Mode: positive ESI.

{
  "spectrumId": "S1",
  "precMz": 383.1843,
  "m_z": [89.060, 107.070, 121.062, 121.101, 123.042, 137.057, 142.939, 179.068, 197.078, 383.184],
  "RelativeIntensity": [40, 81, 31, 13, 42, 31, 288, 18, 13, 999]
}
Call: Small ions: 107.070 C4H11O3+, 89.060 C4H9O2+. Retention time: 12.3 min.

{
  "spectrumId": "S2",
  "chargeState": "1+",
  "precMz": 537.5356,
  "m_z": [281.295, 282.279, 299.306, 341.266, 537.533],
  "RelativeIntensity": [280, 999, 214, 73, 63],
  "ann": ["C18H37N2+", "C18H36NO+", "C18H39N2O+", "", "C34H69N2O2+ (precursor)"]
}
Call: Tentatively N-[2-(hexadecanoylamino)ethyl]hexadecanamide, CCCCCCCCCCCCCCCC(=O)NCCNC(=O)CCCCCCCCCCCCCCC or a related isomer (C34H68N2O2, [M+H]+). Likely class: Fatty Acyls. Retention time: 12.3 min.
Candidates for C34H68N2O2 [M+H]+, with the chance of each: N-[2-(hexadecanoylamino)ethyl]hexadecanamide, CCCCCCCCCCCCCCCC(=O)NCCNC(=O)CCCCCCCCCCCCCCC: 0.42 | 2-hexyl-N-[2-(2-hexyldecanoylamino)ethyl]decanamide, CCCCCCCCC(CCCCCC)C(=O)NCCNC(=O)C(CCCCCC)CCCCCCCC: 0.04 | none of these: 0.54

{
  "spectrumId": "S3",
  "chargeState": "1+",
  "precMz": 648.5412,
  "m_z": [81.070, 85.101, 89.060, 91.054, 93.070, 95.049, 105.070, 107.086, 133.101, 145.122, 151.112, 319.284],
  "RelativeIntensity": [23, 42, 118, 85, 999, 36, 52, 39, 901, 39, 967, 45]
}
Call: Candidate ion formulas, none certain: C36H74NO8+ (100% of fragment height). Under C36H74NO8+: fragment formulas: 319.284 C18H39O4+, 151.112 C10H15O+, 133.101 C10H13+, 105.070 C8H9+, 93.070 C7H9+, 91.054 C7H7+, 85.101 C6H13+. Retention time: 12.3 min.

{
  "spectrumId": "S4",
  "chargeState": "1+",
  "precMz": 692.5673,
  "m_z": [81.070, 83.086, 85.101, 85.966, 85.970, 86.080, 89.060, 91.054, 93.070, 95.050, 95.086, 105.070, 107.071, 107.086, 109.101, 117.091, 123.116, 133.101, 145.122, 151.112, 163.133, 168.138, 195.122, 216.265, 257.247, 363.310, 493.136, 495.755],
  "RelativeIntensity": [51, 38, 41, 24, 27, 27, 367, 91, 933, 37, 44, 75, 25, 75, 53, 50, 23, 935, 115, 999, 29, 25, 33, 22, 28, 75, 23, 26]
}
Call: Candidate ion formulas, none certain: C38H78NO9+ (98% of fragment height). Under C38H78NO9+: main product ions: 363.310 C20H43O5+, 151.112 C10H15O+, 145.122 C8H17O2+, 133.101 C10H13+, 117.091 C6H13O2+, 109.101 C8H13+, 107.086 C8H11+, 105.070 C8H9+, 95.086 C7H11+, 93.070 C7H9+, 91.054 C7H7+, 85.101 C6H13+, 81.070 C6H9+. Retention time: 12.4 min.

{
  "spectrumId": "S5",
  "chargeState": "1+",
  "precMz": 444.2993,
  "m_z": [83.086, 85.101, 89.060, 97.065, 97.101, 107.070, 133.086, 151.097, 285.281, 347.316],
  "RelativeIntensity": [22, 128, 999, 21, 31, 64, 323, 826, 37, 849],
  "ann": ["", "C6H13+", "C4H9O2+", "", "", "C4H11O3+", "C6H13O3+", "C6H15O4+", "", "C20H43O4+"]
}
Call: [M+NH4]+ of C20H42O7S; probably 2-[2-(2-tetradecoxyethoxy)ethoxy]ethyl hydrogen sulfate, CCCCCCCCCCCCCCOCCOCCOCCOS(=O)(=O)O or a near isomer. Retention time: 12.4 min.
Candidates for C20H42O7S [M+NH4]+, with the chance of each: 2-[2-(2-tetradecoxyethoxy)ethoxy]ethyl hydrogen sulfate, CCCCCCCCCCCCCCOCCOCCOCCOS(=O)(=O)O: 0.72 | none of these: 0.28

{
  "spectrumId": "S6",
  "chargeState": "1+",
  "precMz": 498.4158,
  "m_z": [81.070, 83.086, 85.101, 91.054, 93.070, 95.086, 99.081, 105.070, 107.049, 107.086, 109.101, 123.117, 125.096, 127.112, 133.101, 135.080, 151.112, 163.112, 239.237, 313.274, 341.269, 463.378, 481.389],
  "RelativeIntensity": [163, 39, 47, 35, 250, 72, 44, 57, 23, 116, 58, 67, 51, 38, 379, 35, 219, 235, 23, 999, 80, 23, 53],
  "ann": ["C6H9+", "", "C6H13+", "", "C7H9+", "C7H11+", "C6H11O+", "C8H9+", "", "C8H11+", "C8H13+", "C9H15+", "C8H13O+", "", "C10H13+", "", "C10H15O+", "C11H15O+", "", "C19H37O3+", "C20H37O4+", "", "C29H53O5+"]
}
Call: Best ion formula, uncertain: C29H56NO5+. Retention time: 12.4 min.

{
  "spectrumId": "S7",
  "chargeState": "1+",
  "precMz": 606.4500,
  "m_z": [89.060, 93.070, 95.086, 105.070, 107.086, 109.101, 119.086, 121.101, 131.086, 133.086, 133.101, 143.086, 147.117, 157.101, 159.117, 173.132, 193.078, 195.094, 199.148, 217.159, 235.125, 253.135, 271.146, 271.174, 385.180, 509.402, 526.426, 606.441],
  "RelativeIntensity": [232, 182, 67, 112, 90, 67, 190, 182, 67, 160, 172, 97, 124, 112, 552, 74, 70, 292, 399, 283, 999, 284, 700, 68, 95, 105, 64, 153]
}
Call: Candidate ion formulas, none certain: C32H65NO7P+ (93% of fragment height). Top candidate: [M+H]+ of C32H64NO7P. Under C32H65NO7P+: fragments: 271.146 C14H24O3P+, 217.159 C15H21O+, 199.148 C15H19+, 173.132 C13H17+, 159.117 C12H15+, 157.101 C12H13+, 147.117 C11H15+, 143.086 C11H11+, 133.101 C10H13+, 131.086 C10H11+, 121.101 C9H13+, 119.086 C9H11+, 109.101 C8H13+, 107.086 C8H11+, 105.070 C8H9+, 95.086 C7H11+, 93.070 C7H9+. Retention time: 12.4 min.

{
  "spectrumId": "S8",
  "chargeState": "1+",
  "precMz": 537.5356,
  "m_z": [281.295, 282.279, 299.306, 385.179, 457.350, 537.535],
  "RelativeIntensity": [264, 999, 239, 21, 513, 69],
  "ann": ["C18H37N2+", "C18H36NO+", "C18H39N2O+", "", "", "C34H69N2O2+ (precursor)"]
}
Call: Tentatively N-[2-(hexadecanoylamino)ethyl]hexadecanamide, CCCCCCCCCCCCCCCC(=O)NCCNC(=O)CCCCCCCCCCCCCCC or a related isomer (C34H68N2O2, [M+H]+). Likely class: Fatty Acyls. Retention time: 12.5 min.
Candidates for C34H68N2O2 [M+H]+, with the chance of each: N-[2-(hexadecanoylamino)ethyl]hexadecanamide, CCCCCCCCCCCCCCCC(=O)NCCNC(=O)CCCCCCCCCCCCCCC: 0.41 | 2-hexyl-N-[2-(2-hexyldecanoylamino)ethyl]decanamide, CCCCCCCCC(CCCCCC)C(=O)NCCNC(=O)C(CCCCCC)CCCCCCCC: 0.04 | none of these: 0.55

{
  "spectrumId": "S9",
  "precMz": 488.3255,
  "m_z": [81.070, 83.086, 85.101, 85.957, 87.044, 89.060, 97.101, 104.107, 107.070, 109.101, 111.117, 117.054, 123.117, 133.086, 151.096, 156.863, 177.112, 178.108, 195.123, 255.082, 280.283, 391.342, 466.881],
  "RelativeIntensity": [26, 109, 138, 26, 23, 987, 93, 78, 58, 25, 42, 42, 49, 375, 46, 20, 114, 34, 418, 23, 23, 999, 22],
  "ann": ["", "C6H11+", "C6H13+", "", "", "C4H9O2+", "C7H13+", "", "C4H11O3+", "", "C8H15+", "C5H9O3+", "C9H15+", "C6H13O3+", "C6H15O4+", "", "C8H17O4+", "", "C8H19O5+", "", "", "C22H47O5+", ""]
}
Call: [M+NH4]+ of C22H46O8S; probably CCCCCCCCCCCCCCOCCOCCOCCOCCOS(=O)(=O)O or a near isomer. Likely class: Organic sulfuric acids and derivatives. Retention time: 12.5 min.
Candidates for C22H46O8S [M+NH4]+, with the chance of each: CCCCCCCCCCCCCCOCCOCCOCCOCCOS(=O)(=O)O: 0.74 | none of these: 0.26

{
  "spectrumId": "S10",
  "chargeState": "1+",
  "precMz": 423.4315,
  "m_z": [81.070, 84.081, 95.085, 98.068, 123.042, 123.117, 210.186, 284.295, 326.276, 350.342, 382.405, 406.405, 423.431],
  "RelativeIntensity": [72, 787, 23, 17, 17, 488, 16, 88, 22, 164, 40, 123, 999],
  "ann": ["C6H9+", "C5H10N+", "", "", "", "C9H15+", "", "C18H38NO+", "", "C23H44NO+", "C25H52NO+", "C27H52NO+", "C27H55N2O+ (precursor)"]
}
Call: [M+H]+ of C27H54N2O; probably N-(2,2,6,6-tetramethylpiperidin-4-yl)octadecanamide, CCCCCCCCCCCCCCCCCC(=O)NC1CC(C)(C)NC(C)(C)C1 or a near isomer. Likely class: Fatty Acyls. Retention time: 12.5 min.
Candidates for C27H54N2O [M+H]+, with the chance of each: N-(2,2,6,6-tetramethylpiperidin-4-yl)octadecanamide, CCCCCCCCCCCCCCCCCC(=O)NC1CC(C)(C)NC(C)(C)C1: 0.72 | none of these: 0.28

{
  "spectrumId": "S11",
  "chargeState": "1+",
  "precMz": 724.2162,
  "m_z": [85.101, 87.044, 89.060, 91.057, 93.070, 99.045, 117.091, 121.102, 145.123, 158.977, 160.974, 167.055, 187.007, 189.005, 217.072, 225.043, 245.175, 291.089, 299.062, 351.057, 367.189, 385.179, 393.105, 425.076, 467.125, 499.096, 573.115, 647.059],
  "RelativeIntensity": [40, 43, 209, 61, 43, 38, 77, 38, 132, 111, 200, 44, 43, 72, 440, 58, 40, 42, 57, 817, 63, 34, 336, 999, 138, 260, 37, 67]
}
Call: Small ions: 145.123 C8H17O2+, 117.091 C6H13O2+, 89.060 C4H9O2+. Often a marker: 89.060 (polyethylene glycol unit); isomers are possible. Retention time: 12.6 min.

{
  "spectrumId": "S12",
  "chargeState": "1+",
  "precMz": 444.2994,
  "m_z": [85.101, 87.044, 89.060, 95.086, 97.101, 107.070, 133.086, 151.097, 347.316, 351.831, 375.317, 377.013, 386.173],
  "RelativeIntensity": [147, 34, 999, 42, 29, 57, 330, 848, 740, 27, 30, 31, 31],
  "ann": ["C6H13+", "", "C4H9O2+", "C7H11+", "", "C4H11O3+", "C6H13O3+", "C6H15O4+", "C20H43O4+", "", "", "", ""]
}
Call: [M+NH4]+ of C20H42O7S; probably 2-[2-(2-tetradecoxyethoxy)ethoxy]ethyl hydrogen sulfate, CCCCCCCCCCCCCCOCCOCCOCCOS(=O)(=O)O or a near isomer. Likely class: Organic sulfuric acids and derivatives. Retention time: 12.6 min.
Candidates for C20H42O7S [M+NH4]+, with the chance of each: 2-[2-(2-tetradecoxyethoxy)ethoxy]ethyl hydrogen sulfate, CCCCCCCCCCCCCCOCCOCCOCCOS(=O)(=O)O: 0.71 | none of these: 0.29

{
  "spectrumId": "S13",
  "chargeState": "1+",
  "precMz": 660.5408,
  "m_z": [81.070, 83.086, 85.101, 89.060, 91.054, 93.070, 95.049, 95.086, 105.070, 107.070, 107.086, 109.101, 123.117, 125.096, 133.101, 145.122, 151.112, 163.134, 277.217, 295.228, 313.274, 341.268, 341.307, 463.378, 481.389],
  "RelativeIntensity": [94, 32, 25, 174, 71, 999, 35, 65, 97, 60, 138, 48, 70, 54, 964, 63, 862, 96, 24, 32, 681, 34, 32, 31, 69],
  "ann": ["C6H9+", "", "", "", "C7H7+", "C7H9+", "", "C7H11+", "C8H9+", "C4H11O3+", "C8H11+", "C8H13+", "C9H15+", "C8H13O+", "C10H13+", "C8H17O2+", "C10H15O+", "C8H19O3+", "", "", "C19H37O3+", "", "", "", ""]
}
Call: Ion C37H74NO8+, likely [M+NH4]+ of C37H70O8; structure open. Retention time: 12.7 min.

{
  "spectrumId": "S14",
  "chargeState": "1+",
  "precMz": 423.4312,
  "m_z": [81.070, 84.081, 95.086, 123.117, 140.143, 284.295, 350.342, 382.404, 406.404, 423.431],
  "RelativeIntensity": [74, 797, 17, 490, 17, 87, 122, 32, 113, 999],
  "ann": ["C6H9+", "C5H10N+", "", "C9H15+", "", "C18H38NO+", "C23H44NO+", "C25H52NO+", "C27H52NO+", "C27H55N2O+ (precursor)"]
}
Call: [M+H]+ of C27H54N2O; probably N-(2,2,6,6-tetramethylpiperidin-4-yl)octadecanamide, CCCCCCCCCCCCCCCCCC(=O)NC1CC(C)(C)NC(C)(C)C1 or a near isomer. Retention time: 12.7 min.
Candidates for C27H54N2O [M+H]+, with the chance of each: N-(2,2,6,6-tetramethylpiperidin-4-yl)octadecanamide, CCCCCCCCCCCCCCCCCC(=O)NC1CC(C)(C)NC(C)(C)C1: 0.72 | none of these: 0.28

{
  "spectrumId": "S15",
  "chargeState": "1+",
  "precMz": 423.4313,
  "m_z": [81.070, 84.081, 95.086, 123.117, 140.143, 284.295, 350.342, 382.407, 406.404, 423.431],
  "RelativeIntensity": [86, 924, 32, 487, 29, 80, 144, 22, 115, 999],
  "ann": ["C6H9+", "C5H10N+", "", "C9H15+", "", "C18H38NO+", "C23H44NO+", "", "C27H52NO+", "C27H55N2O+ (precursor)"]
}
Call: [M+H]+ of C27H54N2O; probably N-(2,2,6,6-tetramethylpiperidin-4-yl)octadecanamide, CCCCCCCCCCCCCCCCCC(=O)NC1CC(C)(C)NC(C)(C)C1 or a near isomer. Likely class: Fatty Acyls. Retention time: 12.8 min.
Candidates for C27H54N2O [M+H]+, with the chance of each: N-(2,2,6,6-tetramethylpiperidin-4-yl)octadecanamide, CCCCCCCCCCCCCCCCCC(=O)NC1CC(C)(C)NC(C)(C)C1: 0.72 | none of these: 0.28

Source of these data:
Mass spectrometer: Q Exactive
Run type: blank
Project: DOM - Patagonia Fjord
